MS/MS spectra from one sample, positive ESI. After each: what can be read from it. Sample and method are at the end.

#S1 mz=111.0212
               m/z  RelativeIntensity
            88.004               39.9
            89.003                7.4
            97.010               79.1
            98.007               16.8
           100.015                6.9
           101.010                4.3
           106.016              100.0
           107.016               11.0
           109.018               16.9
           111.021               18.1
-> Best ion formula, uncertain: C2H8O3P+. A better scan would help confirm this. Much of the strong signal is not assigned to this ion. Retention time: 827 s.

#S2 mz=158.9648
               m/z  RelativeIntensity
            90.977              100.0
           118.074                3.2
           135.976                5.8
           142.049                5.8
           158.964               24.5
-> Reads as salt cluster ion (C2H2O4Na3+). A better scan would help confirm this. Confidence 0.94. Retention time: 834 s.

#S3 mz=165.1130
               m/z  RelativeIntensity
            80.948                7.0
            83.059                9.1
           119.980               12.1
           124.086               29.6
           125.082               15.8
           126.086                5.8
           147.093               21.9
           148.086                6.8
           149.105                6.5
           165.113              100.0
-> Composition C8H13N4+; not identified further. A better scan would help confirm this. Retention time: 845 s.

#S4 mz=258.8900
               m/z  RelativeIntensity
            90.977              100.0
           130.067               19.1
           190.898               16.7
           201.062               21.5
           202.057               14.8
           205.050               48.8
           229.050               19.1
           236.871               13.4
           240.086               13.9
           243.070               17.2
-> Reads as salt cluster ion (CH5O4Cl2Na3K+). A better scan would help confirm this. Confidence 0.94. Retention time: 850 s.

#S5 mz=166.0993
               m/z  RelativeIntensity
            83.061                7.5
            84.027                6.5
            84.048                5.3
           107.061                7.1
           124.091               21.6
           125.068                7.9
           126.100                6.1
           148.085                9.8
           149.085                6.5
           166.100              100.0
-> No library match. Formula: undetermined. Retention time: 825 s.

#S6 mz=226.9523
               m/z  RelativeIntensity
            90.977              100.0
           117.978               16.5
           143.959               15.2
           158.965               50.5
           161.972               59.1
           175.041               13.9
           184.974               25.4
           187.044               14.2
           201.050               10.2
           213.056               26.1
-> Likely inorganic or metal-containing ion. A better scan would help confirm this. Confidence 0.78. Retention time: 836 s.

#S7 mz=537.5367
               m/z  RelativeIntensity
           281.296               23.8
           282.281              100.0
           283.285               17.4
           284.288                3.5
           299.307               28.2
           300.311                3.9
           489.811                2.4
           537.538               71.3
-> [M+H]+ of C34H68N2O2; a weak lead is N-[2-(hexadecanoylamino)ethyl]hexadecanamide, CCCCCCCCCCCCCCCC(=O)NCCNC(=O)CCCCCCCCCCCCCCC or something close to it. Class: Fatty Acyls. Confidence 0.68. Retention time: 854 s.
Assigned peaks: 281.296: C18H37N2+; 282.281: C18H36NO+; 299.307: C18H39N2O+; 537.538: precursor
Ranked candidates for C34H68N2O2 [M+H]+: N-[2-(hexadecanoylamino)ethyl]hexadecanamide, CCCCCCCCCCCCCCCC(=O)NCCNC(=O)CCCCCCCCCCCCCCC (68%); something else (32%)

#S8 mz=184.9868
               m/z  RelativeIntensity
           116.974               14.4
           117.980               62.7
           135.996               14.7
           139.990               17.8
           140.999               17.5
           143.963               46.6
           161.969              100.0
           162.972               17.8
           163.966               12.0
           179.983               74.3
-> Likely inorganic or metal-containing ion. Confidence 0.80. Retention time: 831 s.

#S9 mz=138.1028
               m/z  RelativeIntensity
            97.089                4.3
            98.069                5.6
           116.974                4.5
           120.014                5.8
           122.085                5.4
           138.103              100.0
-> Best ion formula, uncertain: C7H12N3+. Retention time: 842 s.

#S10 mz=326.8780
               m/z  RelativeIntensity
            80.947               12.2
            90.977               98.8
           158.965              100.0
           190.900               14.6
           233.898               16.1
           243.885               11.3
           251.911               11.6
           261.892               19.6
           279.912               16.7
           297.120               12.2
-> Likely inorganic or metal-containing ion. A better scan would help confirm this. Confidence 0.78. Retention time: 846 s.

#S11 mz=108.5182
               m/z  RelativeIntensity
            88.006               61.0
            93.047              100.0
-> Likely inorganic or metal-containing ion. A better scan would help confirm this. Confidence 0.71. Retention time: 848 s.

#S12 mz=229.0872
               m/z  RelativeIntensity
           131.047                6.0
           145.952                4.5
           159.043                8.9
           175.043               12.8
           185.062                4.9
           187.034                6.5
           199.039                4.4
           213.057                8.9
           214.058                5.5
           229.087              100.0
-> Best ion formula, uncertain: C14H13O3+. Retention time: 817 s.

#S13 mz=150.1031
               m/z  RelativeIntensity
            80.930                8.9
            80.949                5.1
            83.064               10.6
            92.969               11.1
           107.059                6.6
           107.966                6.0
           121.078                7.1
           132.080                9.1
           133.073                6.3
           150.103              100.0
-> Best ion formula, uncertain: C8H12N3+. A better scan would help confirm this. Retention time: 838 s.

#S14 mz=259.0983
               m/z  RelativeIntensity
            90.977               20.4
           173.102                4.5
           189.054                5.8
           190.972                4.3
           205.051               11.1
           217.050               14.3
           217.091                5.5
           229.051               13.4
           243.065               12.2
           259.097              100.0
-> Composition C15H15O4+; not identified further. A better scan would help confirm this. Retention time: 819 s.

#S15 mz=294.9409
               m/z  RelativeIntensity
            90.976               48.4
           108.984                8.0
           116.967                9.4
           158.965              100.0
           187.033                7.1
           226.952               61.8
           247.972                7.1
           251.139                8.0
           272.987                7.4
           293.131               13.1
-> Reads as salt cluster ion (C4O4F6Na3+). Confidence 0.97. Retention time: 851 s.

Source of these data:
Organism or sample type: Citrus sinensis
MS platform: maXis 4G
Study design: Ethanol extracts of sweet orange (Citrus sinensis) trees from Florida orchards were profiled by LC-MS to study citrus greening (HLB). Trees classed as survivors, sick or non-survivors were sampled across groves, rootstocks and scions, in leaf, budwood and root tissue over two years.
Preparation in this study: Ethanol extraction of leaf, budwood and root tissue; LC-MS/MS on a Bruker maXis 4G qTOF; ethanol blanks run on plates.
Run details: disease rating: 1.5; health: Survivor; extract: ethanol; strain: Parson Brown scion; material: Roots; setting: orchard grove; genotype: rootstock Sour Orange
Title: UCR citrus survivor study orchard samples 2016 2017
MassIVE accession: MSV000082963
